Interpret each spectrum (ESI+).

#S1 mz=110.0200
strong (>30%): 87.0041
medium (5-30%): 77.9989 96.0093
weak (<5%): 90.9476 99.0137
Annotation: Likely magnesium adduct ion: MgC2H4N3O+. A better scan would help confirm this. Estimated probability 0.90. RT 434 s.

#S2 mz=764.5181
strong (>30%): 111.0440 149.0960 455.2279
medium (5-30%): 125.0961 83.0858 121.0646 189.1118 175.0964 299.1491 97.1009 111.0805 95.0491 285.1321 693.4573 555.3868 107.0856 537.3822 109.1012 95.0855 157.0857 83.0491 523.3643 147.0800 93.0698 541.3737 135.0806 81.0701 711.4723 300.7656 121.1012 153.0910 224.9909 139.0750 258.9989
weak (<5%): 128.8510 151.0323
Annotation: By mass alone: 157.0857 C8H13O3+, 149.0960 C10H13O+, 121.0646 C8H9O+, 111.0805 C7H11O+, 111.0440 C6H7O2+, 109.1012 C8H13+, 107.0856 C8H11+, 97.1009 C7H13+, 95.0855 C7H11+, 95.0491 C6H7O+, 93.0698 C7H9+, 83.0858 C6H11+, 83.0491 C5H7O+, 81.0701 C6H9+. RT 431 s.

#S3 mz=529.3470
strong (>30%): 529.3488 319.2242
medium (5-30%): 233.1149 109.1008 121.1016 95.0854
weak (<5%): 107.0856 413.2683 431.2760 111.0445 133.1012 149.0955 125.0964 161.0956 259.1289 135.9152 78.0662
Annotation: Best ion formula, uncertain: C30H50NaO6+. A better scan would help confirm this. Estimated probability 0.70. RT 436 s.
Peak assignments: 95.0854 C7H11+ | 107.0856 C8H11+ | 109.1008 C8H13+ | 111.0445 C6H7O2+ | 133.1012 C10H13+ | 149.0955 C10H13O+ | 161.0956 C11H13O+ | 233.1149 C12H18NaO3+ | 319.2242 C18H32NaO3+ | 431.2760 C24H40NaO5+ | 529.3488 precursor

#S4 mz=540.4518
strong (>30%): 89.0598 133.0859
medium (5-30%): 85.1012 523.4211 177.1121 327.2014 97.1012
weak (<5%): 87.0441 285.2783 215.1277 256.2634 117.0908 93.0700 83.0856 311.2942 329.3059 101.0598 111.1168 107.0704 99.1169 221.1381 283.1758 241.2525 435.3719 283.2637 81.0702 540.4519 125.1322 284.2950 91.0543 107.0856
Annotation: By mass alone: 133.0859 C6H13O3+, 97.1012 C7H13+, 89.0598 C4H9O2+, 85.1012 C6H13+. Commonly read as 133.0859 (polyethylene glycol unit), 89.0598 (polyethylene glycol unit), though other structures fit. RT 435 s.

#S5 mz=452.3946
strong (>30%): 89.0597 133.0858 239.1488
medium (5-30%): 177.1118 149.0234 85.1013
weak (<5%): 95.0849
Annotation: [M+NH4]+ of C24H50O6; probably CCCCCCCCCCCCCCOCCOCCOCCOCCOCCO or a near isomer. Class: Organooxygen compounds. Estimated probability 0.74. RT 434 s.
Peak assignments: 85.1013 C6H13+ | 95.0849 C7H11+ | 239.1488 C10H23O6+
Ranked candidates for C24H50O6 [M+NH4]+: 0.74 CCCCCCCCCCCCCCOCCOCCOCCOCCOCCO | 0.26 something else

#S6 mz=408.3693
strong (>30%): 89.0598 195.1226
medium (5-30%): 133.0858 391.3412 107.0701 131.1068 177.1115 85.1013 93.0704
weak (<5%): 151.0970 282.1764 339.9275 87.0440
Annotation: Tentatively 2-[2-[2-(2-tetradecoxyethoxy)ethoxy]ethoxy]ethanol, CCCCCCCCCCCCCCOCCOCCOCCOCCO or a related isomer (C22H46O5, [M+NH4]+). Class: Organooxygen compounds. Estimated probability 0.63. RT 435 s.
Peak assignments: 85.1013 C6H13+ | 87.0440 C4H7O2+ | 93.0704 C7H9+ | 107.0701 C4H11O3+ | 131.1068 C7H15O2+ | 151.0970 C6H15O4+ | 195.1226 C8H19O5+ | 391.3412 C22H47O5+
Ranked candidates for C22H46O5 [M+NH4]+: 0.63 2-[2-[2-(2-tetradecoxyethoxy)ethoxy]ethoxy]ethanol, CCCCCCCCCCCCCCOCCOCCOCCOCCO | 0.37 something else

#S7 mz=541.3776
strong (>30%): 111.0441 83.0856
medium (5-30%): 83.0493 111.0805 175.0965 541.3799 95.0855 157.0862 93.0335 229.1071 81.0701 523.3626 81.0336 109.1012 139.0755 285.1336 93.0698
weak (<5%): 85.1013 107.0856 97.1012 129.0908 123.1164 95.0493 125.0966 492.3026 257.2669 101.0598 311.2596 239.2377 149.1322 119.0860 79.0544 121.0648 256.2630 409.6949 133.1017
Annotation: Formula candidates: C27H59O6P2+ (96% of fragment height). By mass alone: 157.0862 C8H13O3+, 111.0805 C7H11O+, 111.0441 C6H7O2+, 109.1012 C8H13+, 95.0855 C7H11+, 93.0698 C7H9+, 93.0335 C6H5O+, 83.0856 C6H11+, 83.0493 C5H7O+, 81.0701 C6H9+, 81.0336 C5H5O+. RT 438 s.

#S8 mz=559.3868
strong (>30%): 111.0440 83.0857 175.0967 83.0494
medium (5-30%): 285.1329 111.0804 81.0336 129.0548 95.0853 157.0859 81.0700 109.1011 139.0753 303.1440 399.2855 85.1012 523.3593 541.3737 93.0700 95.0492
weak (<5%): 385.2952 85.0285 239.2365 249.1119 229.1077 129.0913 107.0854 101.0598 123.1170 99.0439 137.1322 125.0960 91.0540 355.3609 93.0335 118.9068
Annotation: Likely formula C30H54O9 ([M+H]+, ion C30H55O9+). Estimated probability 0.79. RT 436 s.
Peak assignments: 81.0336 C5H5O+ | 81.0700 C6H9+ | 83.0494 C5H7O+ | 83.0857 C6H11+ | 85.0285 C4H5O2+ | 85.1012 C6H13+ | 93.0700 C7H9+ | 95.0492 C6H7O+ | 95.0853 C7H11+ | 109.1011 C8H13+ | 111.0440 C6H7O2+ | 111.0804 C7H11O+ | 129.0548 C6H9O3+ | 139.0753 C8H11O2+ | 157.0859 C8H13O3+ | 175.0967 C8H15O4+ | 239.2365 C16H31O+ | 285.1329 C14H21O6+ | 303.1440 C14H23O7+ | 385.2952 C22H41O5+ | 541.3737 C30H53O8+

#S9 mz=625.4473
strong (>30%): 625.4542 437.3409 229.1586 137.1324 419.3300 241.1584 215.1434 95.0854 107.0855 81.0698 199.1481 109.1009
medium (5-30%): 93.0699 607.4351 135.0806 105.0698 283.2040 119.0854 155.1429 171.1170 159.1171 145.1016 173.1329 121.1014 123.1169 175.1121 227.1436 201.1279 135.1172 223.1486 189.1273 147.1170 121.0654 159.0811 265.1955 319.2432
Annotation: Formula candidates: C39H61O6+ (96% of fragment height). Top candidate: [M+H]+ of C39H60O6. If C39H61O6+: main product ions: 607.4351 C39H59O5+, 437.3409 C30H45O2+, 419.3300 C30H43O+, 319.2432 C24H31+, 265.1955 C20H25+, 241.1584 C17H21O+, 229.1586 C16H21O+, 227.1436 C16H19O+, 223.1486 C17H19+, 215.1434 C15H19O+, 201.1279 C14H17O+, 199.1481 C15H19+, 189.1273 C13H17O+, 175.1121 C12H15O+, 173.1329 C13H17+, 171.1170 C13H15+, 159.1171 C12H15+, 159.0811 C11H11O+, 155.1429 C10H19O+, 147.1170 C11H15+, 145.1016 C11H13+, 137.1324 C10H17+, 135.1172 C10H15+, 123.1169 C9H15+, 121.0654 C8H9O+, 119.0854 C9H11+, 109.1009 C8H13+, 107.0855 C8H11+, 105.0698 C8H9+, 95.0854 C7H11+, 93.0699 C7H9+, 81.0698 C6H9+. Mass differences fit H2O to 607.4351. RT 429 s.

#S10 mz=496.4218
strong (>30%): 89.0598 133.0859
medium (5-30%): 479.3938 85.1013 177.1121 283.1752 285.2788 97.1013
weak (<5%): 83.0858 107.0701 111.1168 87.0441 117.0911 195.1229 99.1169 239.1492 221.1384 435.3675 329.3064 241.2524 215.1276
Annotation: Tentatively 3,6,9,12,15,18-Hexaoxadotriacontan-1-ol, CCCCCCCCCCCCCCOCCOCCOCCOCCOCCOCCO or a related isomer (C26H54O7, [M+NH4]+). Class: Organooxygen compounds. Estimated probability 0.59. RT 437 s.
Peak assignments: 85.1013 C6H13+ | 97.1013 C7H13+ | 283.1752 C12H27O7+ | 479.3938 C26H55O7+
Ranked candidates for C26H54O7 [M+NH4]+: 0.59 3,6,9,12,15,18-Hexaoxadotriacontan-1-ol, CCCCCCCCCCCCCCOCCOCCOCCOCCOCCOCCO | 0.41 something else

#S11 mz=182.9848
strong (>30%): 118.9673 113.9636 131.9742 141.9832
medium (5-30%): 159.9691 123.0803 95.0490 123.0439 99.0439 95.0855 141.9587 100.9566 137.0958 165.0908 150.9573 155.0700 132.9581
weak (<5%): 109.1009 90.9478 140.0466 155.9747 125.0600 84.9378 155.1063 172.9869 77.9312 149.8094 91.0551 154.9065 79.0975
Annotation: Reads as inorganic or metal-containing ion. Estimated probability 0.80. RT 432 s.

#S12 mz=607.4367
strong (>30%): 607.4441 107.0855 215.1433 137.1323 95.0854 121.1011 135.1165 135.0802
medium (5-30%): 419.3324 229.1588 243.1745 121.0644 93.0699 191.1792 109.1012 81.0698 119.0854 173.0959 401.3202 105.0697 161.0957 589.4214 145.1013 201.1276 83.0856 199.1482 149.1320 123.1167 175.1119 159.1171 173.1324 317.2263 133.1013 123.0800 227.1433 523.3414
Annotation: Formula candidates: C39H59O5+ (100% of fragment height). Top candidate: [M+H]+ of C39H58O5. If C39H59O5+: assigned ions: 523.3414 C33H47O5+, 419.3324 C30H43O+, 401.3202 C30H41+, 317.2263 C24H29+, 243.1745 C17H23O+, 229.1588 C16H21O+, 227.1433 C16H19O+, 215.1433 C15H19O+, 201.1276 C14H17O+, 199.1482 C15H19+, 191.1792 C14H23+, 175.1119 C12H15O+, 173.1324 C13H17+, 173.0959 C12H13O+, 161.0957 C11H13O+, 159.1171 C12H15+, 149.1320 C11H17+, 145.1013 C11H13+, 137.1323 C10H17+, 135.1165 C10H15+, 133.1013 C10H13+, 123.1167 C9H15+, 121.0644 C8H9O+, 119.0854 C9H11+, 109.1012 C8H13+, 107.0855 C8H11+, 105.0697 C8H9+, 95.0854 C7H11+, 93.0699 C7H9+, 83.0856 C6H11+, 81.0698 C6H9+. RT 429 s.

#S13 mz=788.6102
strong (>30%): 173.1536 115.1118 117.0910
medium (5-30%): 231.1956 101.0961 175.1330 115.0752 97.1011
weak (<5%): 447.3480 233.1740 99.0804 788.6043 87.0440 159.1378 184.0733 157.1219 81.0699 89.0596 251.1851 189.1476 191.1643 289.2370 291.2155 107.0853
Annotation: Likely formula C40H82O13 ([M+NH4]+, ion C40H86NO13+). Class: Organooxygen compounds. Estimated probability 0.88. RT 439 s.
Peak assignments: 97.1011 C7H13+ | 101.0961 C6H13O+ | 115.0752 C6H11O2+ | 115.1118 C7H15O+ | 117.0910 C6H13O2+ | 173.1536 C10H21O2+ | 175.1330 C9H19O3+ | 231.1956 C13H27O3+ | 788.6043 precursor
Ranked candidates for C40H82O13 [M+NH4]+: 0.49 CCCCOCC(C)OCC(C)OCC(C)OCC(C)OCC(C)OCC(C)OCC(C)OCC(C)OCC(C)OCC(C)OCC(C)OCC(C)O | 0.15 CCCCOC(C)COC(C)COC(C)COC(C)COC(C)COC(C)COC(C)COC(C)COC(C)COC(C)COC(C)COC(C)CO | 0.36 something else

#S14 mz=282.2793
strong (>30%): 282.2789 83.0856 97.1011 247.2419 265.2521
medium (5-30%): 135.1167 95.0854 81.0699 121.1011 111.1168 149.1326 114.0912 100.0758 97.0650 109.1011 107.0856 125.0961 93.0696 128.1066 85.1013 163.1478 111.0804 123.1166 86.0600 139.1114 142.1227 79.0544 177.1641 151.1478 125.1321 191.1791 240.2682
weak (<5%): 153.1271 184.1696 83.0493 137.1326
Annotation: A weak lead: FA 18:1 amide, C18H35NO, [M+H]+. Estimated probability 0.52. RT 432 s.
Peak assignments: 79.0544 C6H7+ | 81.0699 C6H9+ | 83.0493 C5H7O+ | 83.0856 C6H11+ | 85.1013 C6H13+ | 86.0600 C4H8NO+ | 93.0696 C7H9+ | 95.0854 C7H11+ | 97.0650 C6H9O+ | 97.1011 C7H13+ | 100.0758 C5H10NO+ | 107.0856 C8H11+ | 109.1011 C8H13+ | 111.0804 C7H11O+ | 111.1168 C8H15+ | 114.0912 C6H12NO+ | 123.1166 C9H15+ | 125.1321 C9H17+ | 128.1066 C7H14NO+ | 135.1167 C10H15+ | 137.1326 C10H17+ | 139.1114 C9H15O+ | 142.1227 C8H16NO+ | 149.1326 C11H17+ | 151.1478 C11H19+ | 153.1271 C10H17O+ | 184.1696 C11H22NO+ | 240.2682 C16H34N+ | 247.2419 C18H31+ | 265.2521 C18H33O+ | 282.2789 precursor

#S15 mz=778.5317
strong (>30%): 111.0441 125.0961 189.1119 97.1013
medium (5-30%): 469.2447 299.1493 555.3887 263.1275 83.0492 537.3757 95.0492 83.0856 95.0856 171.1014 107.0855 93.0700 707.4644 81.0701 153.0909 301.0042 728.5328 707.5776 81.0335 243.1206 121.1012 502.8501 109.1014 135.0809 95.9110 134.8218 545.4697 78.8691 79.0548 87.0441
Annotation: Likely formula C40H72O13 ([M+NH4]+, ion C40H76NO13+). Estimated probability 0.80. RT 438 s.
Peak assignments: 79.0548 C6H7+ | 81.0335 C5H5O+ | 81.0701 C6H9+ | 83.0492 C5H7O+ | 83.0856 C6H11+ | 87.0441 C4H7O2+ | 93.0700 C7H9+ | 95.0492 C6H7O+ | 95.0856 C7H11+ | 97.1013 C7H13+ | 107.0855 C8H11+ | 109.1014 C8H13+ | 111.0441 C6H7O2+ | 153.0909 C9H13O2+ | 171.1014 C9H15O3+ | 189.1119 C9H17O4+ | 263.1275 C15H19O4+ | 299.1493 C15H23O6+ | 301.0042 C7H9O13+ | 555.3887 C31H55O8+

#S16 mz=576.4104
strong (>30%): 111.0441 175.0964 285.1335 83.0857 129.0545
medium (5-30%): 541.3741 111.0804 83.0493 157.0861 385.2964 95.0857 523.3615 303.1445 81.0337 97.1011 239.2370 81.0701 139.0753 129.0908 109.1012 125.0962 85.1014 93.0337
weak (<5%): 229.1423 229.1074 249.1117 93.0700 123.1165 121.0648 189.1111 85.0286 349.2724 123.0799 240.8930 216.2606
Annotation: Tentatively CCCCCCCCCCCCCCCCCC(=O)OC(CO)C1OCC(O)C1OC(=O)CCCCC(=O)O or a related isomer (C30H54O9, [M+NH4]+). Estimated probability 0.50. RT 439 s.
Peak assignments: 81.0337 C5H5O+ | 81.0701 C6H9+ | 83.0493 C5H7O+ | 83.0857 C6H11+ | 85.1014 C6H13+ | 93.0337 C6H5O+ | 95.0857 C7H11+ | 97.1011 C7H13+ | 109.1012 C8H13+ | 111.0441 C6H7O2+ | 111.0804 C7H11O+ | 129.0545 C6H9O3+ | 129.0908 C7H13O2+ | 139.0753 C8H11O2+ | 157.0861 C8H13O3+ | 175.0964 C8H15O4+ | 229.1074 C11H17O5+ | 229.1423 C12H21O4+ | 239.2370 C16H31O+ | 249.1117 C14H17O4+ | 285.1335 C14H21O6+ | 303.1445 C14H23O7+ | 385.2964 C22H41O5+ | 523.3615 C30H51O7+ | 541.3741 C30H53O8+

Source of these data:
Species named by the depositors: Homo sapiens
Mass spectrometer: Q Exactive
Material: surface swab
Setting: house
Extract: ethanol
Title: Homechem LCMS data
MassIVE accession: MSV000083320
